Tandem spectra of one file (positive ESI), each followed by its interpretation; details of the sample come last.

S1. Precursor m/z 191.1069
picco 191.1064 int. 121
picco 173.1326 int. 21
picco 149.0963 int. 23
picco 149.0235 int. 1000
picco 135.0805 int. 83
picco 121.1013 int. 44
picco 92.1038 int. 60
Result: The ion is C12H15O2+. This ion alone may not settle the call. Some main peaks are unassigned, so the spectrum may be mixed. The spectrum may be mixed. Observed at 3.4 min. CE 30.

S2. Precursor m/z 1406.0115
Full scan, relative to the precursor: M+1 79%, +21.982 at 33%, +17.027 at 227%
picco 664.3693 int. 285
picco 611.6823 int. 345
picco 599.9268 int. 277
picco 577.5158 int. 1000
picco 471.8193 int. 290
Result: Best ion formula, uncertain: C77H147O17P2+. Some main peaks are unassigned, so the spectrum may be mixed. Observed at 3.4 min. CE 30.

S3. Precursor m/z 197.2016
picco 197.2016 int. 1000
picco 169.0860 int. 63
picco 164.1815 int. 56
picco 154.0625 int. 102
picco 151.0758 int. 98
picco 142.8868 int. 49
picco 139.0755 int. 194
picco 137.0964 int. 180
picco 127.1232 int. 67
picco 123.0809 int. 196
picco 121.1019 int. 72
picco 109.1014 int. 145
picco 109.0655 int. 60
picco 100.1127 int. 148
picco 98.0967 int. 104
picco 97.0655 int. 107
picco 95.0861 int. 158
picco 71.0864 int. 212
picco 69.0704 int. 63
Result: Best ion formula, uncertain: C12H25N2+. This spectrum alone may not be enough to confirm it. The spectrum may be mixed. Observed at 3.4 min. CE 30.

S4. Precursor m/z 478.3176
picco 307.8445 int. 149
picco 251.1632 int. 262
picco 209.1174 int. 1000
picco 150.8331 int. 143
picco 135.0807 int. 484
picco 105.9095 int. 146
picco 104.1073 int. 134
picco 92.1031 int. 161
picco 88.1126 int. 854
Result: By mass alone: 104.1073 C5H14NO+, 88.1126 C5H14N+. The spectrum may be mixed. Observed at 3.4 min. CE 30.

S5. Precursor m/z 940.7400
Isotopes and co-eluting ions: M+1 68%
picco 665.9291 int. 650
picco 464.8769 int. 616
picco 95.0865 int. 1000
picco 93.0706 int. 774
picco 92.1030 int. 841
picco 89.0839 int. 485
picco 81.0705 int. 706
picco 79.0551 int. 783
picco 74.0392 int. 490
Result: Best ion formula, uncertain: C61H98NO6+. Observed at 3.4 min. CE 30.
Fragment ions: 79.0551 C6H7+ | 81.0705 C6H9+ | 93.0706 C7H9+ | 95.0865 C7H11+

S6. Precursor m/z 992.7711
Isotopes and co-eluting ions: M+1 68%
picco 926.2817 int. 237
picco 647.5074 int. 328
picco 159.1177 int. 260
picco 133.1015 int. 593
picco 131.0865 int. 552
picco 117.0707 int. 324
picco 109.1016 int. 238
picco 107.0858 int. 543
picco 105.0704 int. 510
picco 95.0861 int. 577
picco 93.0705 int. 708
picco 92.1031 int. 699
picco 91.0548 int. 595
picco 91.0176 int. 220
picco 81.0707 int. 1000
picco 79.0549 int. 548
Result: Best ion formula, uncertain: C65H102NO6+. Observed at 3.5 min. CE 30.
Fragment ions: 79.0549 C6H7+ | 81.0707 C6H9+ | 91.0548 C7H7+ | 93.0705 C7H9+ | 95.0861 C7H11+ | 105.0704 C8H9+ | 107.0858 C8H11+ | 109.1016 C8H13+ | 117.0707 C9H9+ | 131.0865 C10H11+ | 133.1015 C10H13+ | 159.1177 C12H15+ | 647.5074 C43H67O4+

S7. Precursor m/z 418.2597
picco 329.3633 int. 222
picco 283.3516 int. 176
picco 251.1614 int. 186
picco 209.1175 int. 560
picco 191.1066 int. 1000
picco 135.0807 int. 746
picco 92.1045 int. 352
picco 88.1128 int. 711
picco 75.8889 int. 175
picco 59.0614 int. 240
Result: The ion is C24H36NO5+. A better scan would help confirm this. The spectrum may be mixed. Observed at 3.4 min. CE 30.

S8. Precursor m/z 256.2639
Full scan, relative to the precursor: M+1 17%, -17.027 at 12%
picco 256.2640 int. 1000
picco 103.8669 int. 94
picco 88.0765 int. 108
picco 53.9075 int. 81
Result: The ion is C16H34NO+. Observed at 3.4 min. CE 30.

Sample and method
Organism or sample type: Homo sapiens
Acquired on: Thermo Q Exactive Orbitrap
Material: melanoma cells
Strain: A375
Extract: methanol
Method: positive ion mode, C18 reversed phase
Sample: chromatography: Reversed phase; Phenomenex Kinetex C18 (30 x 2.1mm,1.7 um)
Project: Ranolazine induced metabolic rewiring improves melanoma responses to targeted therapy and immunotherapy - lipidomics
